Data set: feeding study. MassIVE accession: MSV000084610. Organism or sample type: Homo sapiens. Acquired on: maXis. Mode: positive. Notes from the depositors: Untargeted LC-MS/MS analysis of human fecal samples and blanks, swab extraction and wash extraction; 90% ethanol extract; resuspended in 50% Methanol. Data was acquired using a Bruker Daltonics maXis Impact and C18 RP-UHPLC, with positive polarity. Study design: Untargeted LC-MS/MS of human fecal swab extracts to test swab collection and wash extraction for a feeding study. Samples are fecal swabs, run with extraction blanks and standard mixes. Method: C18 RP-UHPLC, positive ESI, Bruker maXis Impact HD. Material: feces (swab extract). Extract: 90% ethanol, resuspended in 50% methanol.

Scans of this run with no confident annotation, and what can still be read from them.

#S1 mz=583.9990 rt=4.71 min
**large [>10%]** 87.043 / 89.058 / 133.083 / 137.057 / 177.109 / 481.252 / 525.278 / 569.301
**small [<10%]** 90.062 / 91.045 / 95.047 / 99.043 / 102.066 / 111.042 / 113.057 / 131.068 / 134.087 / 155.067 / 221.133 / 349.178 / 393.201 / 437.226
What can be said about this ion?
Small ions: 89.058 C4H9O2+, 87.043 C4H7O2+. Often a marker: 89.058 (polyethylene glycol unit); isomers are possible.

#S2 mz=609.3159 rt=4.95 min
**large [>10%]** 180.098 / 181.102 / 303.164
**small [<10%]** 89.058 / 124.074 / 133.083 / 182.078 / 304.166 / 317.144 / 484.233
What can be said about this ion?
Ion formula probably C33H43N4O7+. What was isolated is the M+2 isotope of that ion.

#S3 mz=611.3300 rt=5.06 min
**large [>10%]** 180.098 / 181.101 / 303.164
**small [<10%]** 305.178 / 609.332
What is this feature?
Ion formula probably C33H45N4O7+. What was isolated is the M+2 isotope of that ion.

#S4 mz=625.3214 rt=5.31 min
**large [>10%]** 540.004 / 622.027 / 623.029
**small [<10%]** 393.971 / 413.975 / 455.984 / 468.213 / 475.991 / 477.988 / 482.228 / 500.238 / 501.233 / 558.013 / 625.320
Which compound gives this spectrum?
Ion formula probably C33H45N4O8+. This spectrum alone may not be enough to confirm it. Much of the strong signal is not assigned to this ion.

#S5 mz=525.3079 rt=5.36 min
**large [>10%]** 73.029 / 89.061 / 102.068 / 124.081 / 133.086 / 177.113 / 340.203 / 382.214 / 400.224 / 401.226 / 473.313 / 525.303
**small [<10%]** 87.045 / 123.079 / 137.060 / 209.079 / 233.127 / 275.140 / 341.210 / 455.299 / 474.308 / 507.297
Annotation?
Small ions: 133.086 C6H13O3+, 89.061 C4H9O2+, 73.029 C3H5O2+. Often a marker: 133.086 (polyethylene glycol unit), 89.061 (polyethylene glycol unit); isomers are possible.

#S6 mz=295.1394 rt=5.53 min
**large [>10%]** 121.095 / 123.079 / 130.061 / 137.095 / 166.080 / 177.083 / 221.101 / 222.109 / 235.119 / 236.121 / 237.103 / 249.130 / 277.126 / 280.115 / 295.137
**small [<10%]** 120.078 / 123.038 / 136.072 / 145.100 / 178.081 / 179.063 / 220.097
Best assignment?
Neutral losses: C2H4O2 to 235.119. Formula candidates: C12H23O8+ 0.69. If right, neutral C12H22O8, [M+H]+. Assuming C12H23O8+: assigned ions: 277.126 C12H21O7+, 235.119 C10H19O6+, 221.101 C9H17O6+, 145.100 C11H13+, 137.095 C9H13O+.

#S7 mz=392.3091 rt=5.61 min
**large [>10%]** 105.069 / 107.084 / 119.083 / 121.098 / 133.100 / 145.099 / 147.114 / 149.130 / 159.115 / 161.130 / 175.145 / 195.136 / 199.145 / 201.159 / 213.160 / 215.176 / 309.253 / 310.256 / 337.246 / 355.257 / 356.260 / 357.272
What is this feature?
Neutral losses: H2O + NH3 to 357.272.

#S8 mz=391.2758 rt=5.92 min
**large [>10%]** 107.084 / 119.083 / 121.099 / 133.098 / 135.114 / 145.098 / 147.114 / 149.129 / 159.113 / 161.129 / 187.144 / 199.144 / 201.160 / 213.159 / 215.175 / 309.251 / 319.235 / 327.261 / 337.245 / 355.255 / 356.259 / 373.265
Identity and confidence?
Neutral losses: H2O to 373.265, 2 H2O to 355.255, 3 H2O to 337.245, CH2O2 + H2O to 327.261.

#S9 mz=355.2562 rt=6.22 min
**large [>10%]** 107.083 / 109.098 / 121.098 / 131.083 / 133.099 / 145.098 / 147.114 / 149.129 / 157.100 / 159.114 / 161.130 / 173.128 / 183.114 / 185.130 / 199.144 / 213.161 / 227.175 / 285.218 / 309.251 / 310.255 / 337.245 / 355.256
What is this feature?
Neutral losses: H2O to 337.245, CH2O2 to 309.251.

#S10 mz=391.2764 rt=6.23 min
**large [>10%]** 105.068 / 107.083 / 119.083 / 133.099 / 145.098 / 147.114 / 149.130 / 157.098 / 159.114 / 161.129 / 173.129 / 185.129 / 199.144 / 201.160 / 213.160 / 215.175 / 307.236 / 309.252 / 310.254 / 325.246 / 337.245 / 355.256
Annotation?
Neutral losses: 2 H2O to 355.256, 3 H2O to 337.245.

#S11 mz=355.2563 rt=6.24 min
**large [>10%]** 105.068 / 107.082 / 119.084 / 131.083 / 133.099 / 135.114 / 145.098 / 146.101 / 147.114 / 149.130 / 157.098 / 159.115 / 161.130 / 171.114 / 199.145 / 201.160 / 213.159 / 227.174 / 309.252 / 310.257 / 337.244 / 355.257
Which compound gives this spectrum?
Neutral losses: H2O to 337.244, CH2O2 to 309.252. Formula candidates: C19H35N2O4+ 0.63. If right, neutral C19H34N2O4, [M+H]+. Assuming C19H35N2O4+: assigned ions: 309.252 C18H33N2O2+, 227.174 C12H23N2O2+, 213.159 C11H21N2O2+, 201.160 C10H21N2O2+, 199.145 C10H19N2O2+, 171.114 C8H15N2O2+, 157.098 C7H13N2O2+, 145.098 C6H13N2O2+, 135.114 C5H15N2O2+, 119.084 C9H11+, 107.082 C3H11N2O2+.

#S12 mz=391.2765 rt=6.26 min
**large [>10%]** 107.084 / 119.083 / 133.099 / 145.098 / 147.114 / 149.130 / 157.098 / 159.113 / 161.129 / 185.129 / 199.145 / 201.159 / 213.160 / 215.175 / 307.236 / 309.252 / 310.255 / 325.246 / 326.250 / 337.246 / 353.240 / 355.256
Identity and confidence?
Neutral losses: 2 H2O to 355.256, 3 H2O to 337.246.

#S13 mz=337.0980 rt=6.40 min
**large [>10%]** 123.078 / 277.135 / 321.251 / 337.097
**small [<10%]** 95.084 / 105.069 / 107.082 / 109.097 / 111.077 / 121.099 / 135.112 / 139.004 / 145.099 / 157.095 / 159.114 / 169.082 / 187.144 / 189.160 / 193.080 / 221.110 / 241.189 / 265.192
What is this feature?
Small ions: 135.112 C5H15N2O2+, 105.069 C8H9+.

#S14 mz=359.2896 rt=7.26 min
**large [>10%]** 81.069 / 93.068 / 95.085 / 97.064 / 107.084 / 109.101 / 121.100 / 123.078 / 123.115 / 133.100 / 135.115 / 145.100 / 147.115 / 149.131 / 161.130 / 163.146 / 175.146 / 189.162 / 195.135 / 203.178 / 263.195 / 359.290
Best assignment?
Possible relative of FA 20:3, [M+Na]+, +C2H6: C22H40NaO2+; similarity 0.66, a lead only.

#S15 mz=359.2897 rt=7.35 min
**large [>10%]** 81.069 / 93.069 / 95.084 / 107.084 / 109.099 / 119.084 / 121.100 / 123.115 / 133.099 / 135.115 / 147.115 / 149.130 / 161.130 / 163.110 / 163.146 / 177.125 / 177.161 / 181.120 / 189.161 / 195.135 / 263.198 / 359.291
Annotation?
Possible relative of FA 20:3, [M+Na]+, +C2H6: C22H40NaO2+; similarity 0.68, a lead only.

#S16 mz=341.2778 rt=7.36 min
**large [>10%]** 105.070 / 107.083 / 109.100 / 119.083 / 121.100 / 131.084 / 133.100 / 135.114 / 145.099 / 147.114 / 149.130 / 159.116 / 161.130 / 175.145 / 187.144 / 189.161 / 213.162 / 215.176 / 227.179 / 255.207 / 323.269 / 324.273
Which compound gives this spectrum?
Neutral losses: H2O to 323.269. Small ions: 105.070 C8H9+.

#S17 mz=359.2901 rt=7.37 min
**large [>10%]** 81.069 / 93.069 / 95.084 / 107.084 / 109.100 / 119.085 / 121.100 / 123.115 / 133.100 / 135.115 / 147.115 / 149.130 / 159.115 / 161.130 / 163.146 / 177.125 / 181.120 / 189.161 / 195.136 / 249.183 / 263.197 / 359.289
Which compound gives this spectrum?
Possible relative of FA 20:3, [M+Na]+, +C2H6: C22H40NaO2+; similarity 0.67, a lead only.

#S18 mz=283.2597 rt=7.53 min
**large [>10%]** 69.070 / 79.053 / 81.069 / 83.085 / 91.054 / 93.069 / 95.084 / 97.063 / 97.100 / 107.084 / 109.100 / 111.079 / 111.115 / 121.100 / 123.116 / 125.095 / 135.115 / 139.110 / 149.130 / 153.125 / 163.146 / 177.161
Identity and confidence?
Small ions: 83.085 C6H11+, 69.070 C5H9+.

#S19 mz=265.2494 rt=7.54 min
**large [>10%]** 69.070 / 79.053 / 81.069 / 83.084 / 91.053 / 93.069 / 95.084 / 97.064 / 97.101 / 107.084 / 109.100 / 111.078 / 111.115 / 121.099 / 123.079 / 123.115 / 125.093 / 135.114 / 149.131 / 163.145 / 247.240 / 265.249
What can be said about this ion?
Neutral losses: H2O to 247.240. Small ions: 111.115 C8H15+, 83.084 C6H11+. Formula candidates: C16H34NaO+ 0.10.

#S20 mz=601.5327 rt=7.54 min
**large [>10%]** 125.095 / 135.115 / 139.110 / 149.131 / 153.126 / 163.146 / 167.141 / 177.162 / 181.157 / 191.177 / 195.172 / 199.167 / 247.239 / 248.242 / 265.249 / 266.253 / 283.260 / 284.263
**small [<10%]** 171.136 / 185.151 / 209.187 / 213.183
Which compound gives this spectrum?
Unknown.

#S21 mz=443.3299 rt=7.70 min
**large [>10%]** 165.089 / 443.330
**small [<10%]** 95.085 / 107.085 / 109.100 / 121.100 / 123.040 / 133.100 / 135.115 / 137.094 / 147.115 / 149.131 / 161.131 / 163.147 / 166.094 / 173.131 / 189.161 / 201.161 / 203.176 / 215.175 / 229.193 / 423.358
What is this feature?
Small ions: 107.085 C8H11+.

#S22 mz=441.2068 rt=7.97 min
**large [>10%]** 97.064 [C6H9O+] / 99.042 [C3H8NaO2+] / 121.060 / 123.041 [C5H8NaO2+] / 123.080 / 149.095 [C10H13O+] / 163.071 / 165.050 / 165.090 [C10H13O2+] / 177.088 [C9H14NaO2+] / 179.065 / 179.102 / 180.071 / 181.083 [C8H14NaO3+] / 193.081 / 195.095 / 197.078 [C8H14NaO4+] / 209.077 [C9H14NaO4+] / 223.097 [C12H15O4+] / 255.117 / 311.145 [C14H24NaO6+] / 439.220
What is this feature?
Ion formula probably C20H34NaO9+. This scan alone may not settle the call.
